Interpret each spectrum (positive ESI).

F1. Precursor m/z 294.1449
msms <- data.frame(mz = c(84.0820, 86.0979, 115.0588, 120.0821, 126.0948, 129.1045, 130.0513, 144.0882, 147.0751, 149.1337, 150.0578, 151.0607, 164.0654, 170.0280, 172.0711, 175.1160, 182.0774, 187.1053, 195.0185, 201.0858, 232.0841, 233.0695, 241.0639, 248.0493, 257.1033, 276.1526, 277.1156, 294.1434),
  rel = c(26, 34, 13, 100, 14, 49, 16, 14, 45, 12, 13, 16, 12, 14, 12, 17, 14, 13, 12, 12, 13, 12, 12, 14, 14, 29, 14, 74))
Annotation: Best ion formula, uncertain: C14H20N3O4+. Observed at 1.3 min.

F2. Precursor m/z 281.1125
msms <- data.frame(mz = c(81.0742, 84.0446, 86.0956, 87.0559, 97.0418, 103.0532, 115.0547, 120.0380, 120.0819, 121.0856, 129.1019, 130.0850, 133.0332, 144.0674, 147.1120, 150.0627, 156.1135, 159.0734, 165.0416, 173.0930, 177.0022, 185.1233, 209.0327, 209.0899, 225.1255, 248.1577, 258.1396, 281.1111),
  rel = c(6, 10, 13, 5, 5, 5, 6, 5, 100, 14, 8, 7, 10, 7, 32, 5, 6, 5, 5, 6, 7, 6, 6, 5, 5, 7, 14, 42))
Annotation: Ion C13H17N2O5+, likely [M+H]+ of C13H16N2O5; structure open. Observed at 1.3 min.

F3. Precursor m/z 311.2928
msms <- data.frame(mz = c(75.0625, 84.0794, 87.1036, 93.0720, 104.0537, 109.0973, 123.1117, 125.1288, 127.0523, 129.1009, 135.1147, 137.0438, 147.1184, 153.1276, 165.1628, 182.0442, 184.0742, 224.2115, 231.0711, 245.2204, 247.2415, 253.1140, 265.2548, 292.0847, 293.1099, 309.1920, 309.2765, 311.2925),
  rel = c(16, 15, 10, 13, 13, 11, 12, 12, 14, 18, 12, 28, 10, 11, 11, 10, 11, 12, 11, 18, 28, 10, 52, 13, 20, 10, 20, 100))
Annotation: Low-mass fragments fit 165.1628 C12H21+, 153.1276 C10H17O+. Observed at 1.3 min.

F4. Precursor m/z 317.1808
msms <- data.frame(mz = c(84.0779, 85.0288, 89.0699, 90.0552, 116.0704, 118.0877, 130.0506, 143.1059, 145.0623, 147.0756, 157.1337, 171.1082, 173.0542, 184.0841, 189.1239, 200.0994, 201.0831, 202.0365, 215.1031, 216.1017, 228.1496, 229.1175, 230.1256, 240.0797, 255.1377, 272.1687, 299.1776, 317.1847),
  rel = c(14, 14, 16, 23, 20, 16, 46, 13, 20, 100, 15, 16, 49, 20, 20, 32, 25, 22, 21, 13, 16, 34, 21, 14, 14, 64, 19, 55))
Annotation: Low-mass fragments fit 157.1337 C8H17N2O+, 147.0756 C5H11N2O3+, 116.0704 C5H10NO2+, 90.0552 C3H8NO2+, 89.0699 C3H9N2O+, 85.0288 C4H5O2+. Observed at 1.3 min.

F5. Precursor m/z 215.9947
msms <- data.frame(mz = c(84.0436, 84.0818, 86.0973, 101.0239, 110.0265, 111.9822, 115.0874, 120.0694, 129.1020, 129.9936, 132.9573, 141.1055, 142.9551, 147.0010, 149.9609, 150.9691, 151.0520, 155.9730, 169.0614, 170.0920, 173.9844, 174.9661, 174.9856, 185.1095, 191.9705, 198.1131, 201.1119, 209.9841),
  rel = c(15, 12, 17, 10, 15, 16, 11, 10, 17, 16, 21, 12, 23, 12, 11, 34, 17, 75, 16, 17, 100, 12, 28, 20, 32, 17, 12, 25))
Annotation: Likely inorganic or metal-containing ion. A better scan would help confirm this. (p = 0.78). Observed at 1.3 min.

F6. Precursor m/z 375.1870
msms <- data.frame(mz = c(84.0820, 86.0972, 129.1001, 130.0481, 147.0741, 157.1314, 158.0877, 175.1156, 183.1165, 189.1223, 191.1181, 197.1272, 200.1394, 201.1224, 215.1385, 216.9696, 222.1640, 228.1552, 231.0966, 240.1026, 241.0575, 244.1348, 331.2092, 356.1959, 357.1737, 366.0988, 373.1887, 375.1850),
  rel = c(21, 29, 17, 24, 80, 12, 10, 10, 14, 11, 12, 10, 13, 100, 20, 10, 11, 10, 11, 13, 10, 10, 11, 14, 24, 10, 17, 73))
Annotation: Best ion formula, uncertain: C15H27N4O7+. A better scan would help confirm this. Observed at 1.4 min.

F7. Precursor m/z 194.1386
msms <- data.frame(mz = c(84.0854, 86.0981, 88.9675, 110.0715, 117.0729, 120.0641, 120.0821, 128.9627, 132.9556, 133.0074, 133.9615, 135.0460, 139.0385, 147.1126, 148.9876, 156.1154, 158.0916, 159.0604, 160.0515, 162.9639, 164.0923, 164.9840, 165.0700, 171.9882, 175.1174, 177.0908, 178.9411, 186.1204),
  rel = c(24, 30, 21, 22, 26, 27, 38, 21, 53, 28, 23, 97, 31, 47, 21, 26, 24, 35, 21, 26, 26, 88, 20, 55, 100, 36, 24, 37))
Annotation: Low-mass fragments fit 147.1126 C6H15N2O2+. Observed at 1.4 min.

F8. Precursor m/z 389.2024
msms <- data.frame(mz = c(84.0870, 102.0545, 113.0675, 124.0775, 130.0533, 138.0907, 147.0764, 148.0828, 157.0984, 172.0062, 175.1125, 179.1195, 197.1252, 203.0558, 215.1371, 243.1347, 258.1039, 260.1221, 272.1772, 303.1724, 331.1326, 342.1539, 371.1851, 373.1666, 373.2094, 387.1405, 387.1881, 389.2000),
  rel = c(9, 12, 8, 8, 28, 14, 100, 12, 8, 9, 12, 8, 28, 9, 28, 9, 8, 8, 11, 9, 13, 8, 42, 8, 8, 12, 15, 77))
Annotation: Best ion formula, uncertain: C16H29N4O7+. A better scan would help confirm this. Observed at 1.4 min.

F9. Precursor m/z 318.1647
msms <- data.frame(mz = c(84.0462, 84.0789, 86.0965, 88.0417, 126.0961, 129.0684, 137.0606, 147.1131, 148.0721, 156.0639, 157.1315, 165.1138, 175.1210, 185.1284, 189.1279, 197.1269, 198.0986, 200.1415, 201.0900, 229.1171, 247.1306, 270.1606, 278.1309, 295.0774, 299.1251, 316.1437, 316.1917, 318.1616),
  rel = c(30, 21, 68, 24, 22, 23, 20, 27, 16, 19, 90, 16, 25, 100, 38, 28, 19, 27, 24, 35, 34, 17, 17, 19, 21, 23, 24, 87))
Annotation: Mass differences fit CH4S to 270.1606. Low-mass fragments fit 86.0965 C5H12N+. Possible markers: 86.0965 (leucine or isoleucine immonium). Observed at 1.5 min.

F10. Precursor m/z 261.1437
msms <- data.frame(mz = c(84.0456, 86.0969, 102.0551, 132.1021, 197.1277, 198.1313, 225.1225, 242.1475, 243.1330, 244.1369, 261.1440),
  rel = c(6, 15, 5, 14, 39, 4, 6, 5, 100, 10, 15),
  assignment = c(NA, "C5H12N+", "C4H8NO2+", "C6H14NO2+", "C10H17N2O2+", NA, "C11H17N2O3+", NA, "C11H19N2O4+", NA, "C11H21N2O5+ (precursor)"))
Annotation: [M+H]+ of C11H20N2O5; a weak lead is Glu-Leu, CC(C)CC(NC(=O)C(N)CCC(=O)O)C(=O)O or something close to it. Class: Carboxylic acids and derivatives. (p = 0.50). Observed at 1.5 min.
Possible structures for C11H20N2O5 [M+H]+ (probability): 18% Glu-Leu, CC(C)CC(NC(=O)C(N)CCC(=O)O)C(=O)O | 14% glutamylisoleucine, CCC(C)C(NC(=O)C(N)CCC(=O)O)C(=O)O | 5% gamma-Glutamylleucine, CC(C)CC(NC(=O)CCC(N)C(=O)O)C(=O)O | 63% something else

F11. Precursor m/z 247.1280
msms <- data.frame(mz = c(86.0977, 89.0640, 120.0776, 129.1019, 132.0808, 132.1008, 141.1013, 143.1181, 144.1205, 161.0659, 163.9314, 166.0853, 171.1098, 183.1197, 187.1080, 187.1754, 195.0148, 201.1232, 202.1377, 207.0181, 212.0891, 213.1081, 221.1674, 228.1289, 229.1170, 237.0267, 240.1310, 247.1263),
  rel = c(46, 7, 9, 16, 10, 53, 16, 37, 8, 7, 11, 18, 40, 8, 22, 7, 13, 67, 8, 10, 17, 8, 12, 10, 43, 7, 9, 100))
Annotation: Mass differences fit H2O to 229.1170, CH2O2 to 201.1232, C2H4O2 to 187.1080. Low-mass fragments fit 143.1181 C7H15N2O+, 132.0808 C9H10N+. Observed at 1.5 min.

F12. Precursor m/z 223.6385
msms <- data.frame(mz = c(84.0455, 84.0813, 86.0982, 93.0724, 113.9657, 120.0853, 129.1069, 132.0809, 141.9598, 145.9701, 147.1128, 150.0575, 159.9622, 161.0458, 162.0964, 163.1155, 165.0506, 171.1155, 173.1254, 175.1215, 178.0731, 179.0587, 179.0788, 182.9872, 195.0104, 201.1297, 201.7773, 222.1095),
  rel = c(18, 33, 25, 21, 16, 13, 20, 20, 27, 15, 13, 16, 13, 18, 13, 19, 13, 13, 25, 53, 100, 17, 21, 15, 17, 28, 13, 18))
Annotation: Unknown. Observed at 1.5 min.

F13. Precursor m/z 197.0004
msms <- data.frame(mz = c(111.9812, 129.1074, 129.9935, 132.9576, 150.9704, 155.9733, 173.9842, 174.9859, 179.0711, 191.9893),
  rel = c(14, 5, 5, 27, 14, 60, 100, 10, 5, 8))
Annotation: Likely inorganic or metal-containing ion. (p = 0.80). Observed at 1.5 min.

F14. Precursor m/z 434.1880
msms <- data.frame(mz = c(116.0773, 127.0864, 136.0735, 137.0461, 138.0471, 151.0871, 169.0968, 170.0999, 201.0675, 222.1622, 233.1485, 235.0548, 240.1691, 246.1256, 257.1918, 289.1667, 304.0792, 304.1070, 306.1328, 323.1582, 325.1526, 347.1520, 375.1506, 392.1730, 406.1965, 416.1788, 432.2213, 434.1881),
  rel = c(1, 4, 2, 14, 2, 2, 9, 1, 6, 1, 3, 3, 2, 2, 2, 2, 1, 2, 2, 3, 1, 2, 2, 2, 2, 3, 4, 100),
  assignment = c(NA, "C6H11N2O+", NA, "C5H5N4O+", NA, "C8H11N2O+", "C8H13N2O2+", NA, "C6H11N5OS+•", "C9H24N3OS+", "C10H21N2O4+", NA, "C12H22N3O2+", "C10H20N3O2S+", NA, "C15H21N4O2+", NA, "C10H18N5O4S+", NA, NA, "C15H25N4S2+", "C17H23N4O2S+", "C15H27N4O3S2+", NA, NA, "C17H30N5O3S2+", NA, "C17H32N5O4S2+ (precursor)"))
Annotation: Ion C17H32N5O4S2+, likely [M+H]+ of C17H31N5O4S2; structure open. A better scan would help confirm this. (p = 0.74). Observed at 1.5 min.

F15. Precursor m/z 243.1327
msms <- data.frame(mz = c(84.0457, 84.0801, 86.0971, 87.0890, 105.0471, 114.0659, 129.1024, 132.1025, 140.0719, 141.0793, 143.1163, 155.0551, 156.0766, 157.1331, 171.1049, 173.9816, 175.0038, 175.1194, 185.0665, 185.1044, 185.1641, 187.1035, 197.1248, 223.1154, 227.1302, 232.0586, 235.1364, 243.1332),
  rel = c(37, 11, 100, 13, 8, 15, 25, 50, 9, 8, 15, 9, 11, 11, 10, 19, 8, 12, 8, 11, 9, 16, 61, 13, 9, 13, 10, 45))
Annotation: Best ion formula, uncertain: C11H19N2O4+. Observed at 1.5 min.

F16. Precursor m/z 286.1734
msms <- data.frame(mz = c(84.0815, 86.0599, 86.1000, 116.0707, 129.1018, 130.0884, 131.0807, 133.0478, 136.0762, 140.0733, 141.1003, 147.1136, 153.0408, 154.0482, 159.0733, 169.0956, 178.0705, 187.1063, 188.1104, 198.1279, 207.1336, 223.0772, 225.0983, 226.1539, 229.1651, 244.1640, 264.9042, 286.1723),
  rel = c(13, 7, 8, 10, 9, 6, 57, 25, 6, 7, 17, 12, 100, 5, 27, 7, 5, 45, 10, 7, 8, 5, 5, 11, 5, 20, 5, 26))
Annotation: Mass differences fit C2H2O to 244.1640. Low-mass fragments fit 131.0807 C5H11N2O2+, 116.0707 C5H10NO2+, 86.0599 C4H8NO+, 84.0815 C5H10N+. Observed at 1.5 min.

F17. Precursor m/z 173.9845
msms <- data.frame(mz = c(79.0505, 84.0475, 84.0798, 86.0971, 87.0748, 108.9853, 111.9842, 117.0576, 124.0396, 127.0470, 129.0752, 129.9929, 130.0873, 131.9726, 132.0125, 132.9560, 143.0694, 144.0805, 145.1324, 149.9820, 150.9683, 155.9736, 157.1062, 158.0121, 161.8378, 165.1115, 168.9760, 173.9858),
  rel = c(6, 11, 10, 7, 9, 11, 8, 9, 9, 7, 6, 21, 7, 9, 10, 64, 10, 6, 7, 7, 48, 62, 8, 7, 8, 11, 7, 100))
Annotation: Likely inorganic or metal-containing ion. A better scan would help confirm this. (p = 0.78). Observed at 1.5 min.

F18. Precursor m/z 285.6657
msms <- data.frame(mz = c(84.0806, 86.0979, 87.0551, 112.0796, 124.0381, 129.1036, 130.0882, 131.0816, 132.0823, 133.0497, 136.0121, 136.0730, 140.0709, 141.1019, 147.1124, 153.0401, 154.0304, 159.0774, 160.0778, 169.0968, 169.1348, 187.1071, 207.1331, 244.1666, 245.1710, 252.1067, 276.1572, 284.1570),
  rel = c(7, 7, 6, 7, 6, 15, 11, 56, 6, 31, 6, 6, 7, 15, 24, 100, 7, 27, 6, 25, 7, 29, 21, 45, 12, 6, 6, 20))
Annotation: Low-mass fragments fit 84.0806 C5H10N+. Observed at 1.5 min.

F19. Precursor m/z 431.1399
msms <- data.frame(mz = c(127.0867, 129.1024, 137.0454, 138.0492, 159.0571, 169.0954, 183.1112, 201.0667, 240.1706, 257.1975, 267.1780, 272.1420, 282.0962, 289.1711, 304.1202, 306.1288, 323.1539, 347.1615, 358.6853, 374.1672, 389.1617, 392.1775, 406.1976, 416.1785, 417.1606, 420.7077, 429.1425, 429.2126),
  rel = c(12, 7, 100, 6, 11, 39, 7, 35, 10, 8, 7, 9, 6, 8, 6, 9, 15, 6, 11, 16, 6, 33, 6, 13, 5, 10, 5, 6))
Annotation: Ion formula C16H23N4O10+; adduct and structure open. A better scan would help confirm this. Observed at 1.5 min.

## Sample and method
Sample origin: Mus musculus
Acquired on: maXis
Preparation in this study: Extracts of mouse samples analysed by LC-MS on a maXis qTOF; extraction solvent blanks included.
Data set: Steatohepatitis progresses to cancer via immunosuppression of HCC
Keywords: HCC, NAFLD, NASH
